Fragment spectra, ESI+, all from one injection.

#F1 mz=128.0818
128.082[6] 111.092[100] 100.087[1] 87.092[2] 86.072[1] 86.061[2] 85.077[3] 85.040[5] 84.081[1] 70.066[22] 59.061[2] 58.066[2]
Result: Best ion formula, uncertain: C5H10N3O+. Much of the strong signal is not assigned to this ion. Observed at 21.4 min.

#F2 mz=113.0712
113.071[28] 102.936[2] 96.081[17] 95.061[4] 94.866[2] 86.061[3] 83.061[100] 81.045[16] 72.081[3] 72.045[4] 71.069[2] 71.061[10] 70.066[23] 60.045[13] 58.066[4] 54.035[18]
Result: C5H9N2O+; most likely C5H8N2O as [M+H]+. No structure assigned. Observed at 21.4 min.
Fragment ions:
- 54.035 = C3H4N+ (C2H5NO lost)
- 58.066 = C3H8N+ (C2HNO lost)
- 60.045 = C2H6NO+ (C3H3N lost)
- 70.066 = C4H8N+ (HNCO lost)
- 71.061 = C3H7N2+ (C2H2O lost)
- 72.045 = C3H6NO+ (C2H3N lost)
- 81.045 = C4H5N2+ (CH4O lost)
- 83.061 = C4H7N2+ (CH2O lost)
- 113.071 = C5H9N2O+ (precursor)

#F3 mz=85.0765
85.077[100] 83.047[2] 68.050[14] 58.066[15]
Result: C4H9N2+; most likely C4H8N2 as [M+H]+. No structure assigned. Observed at 21.4 min.
Fragment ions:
- 58.066 = C3H8N+ (HCN lost)
- 68.050 = C4H6N+ (NH3 lost)
- 85.077 = C4H9N2+ (precursor)

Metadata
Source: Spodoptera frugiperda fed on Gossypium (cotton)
Acquired on: Q Exactive
Preparation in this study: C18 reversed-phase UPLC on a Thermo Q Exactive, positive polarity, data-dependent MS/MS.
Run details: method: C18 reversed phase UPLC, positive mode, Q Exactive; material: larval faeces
Title: Massive Cotton pos gutcontent faeces
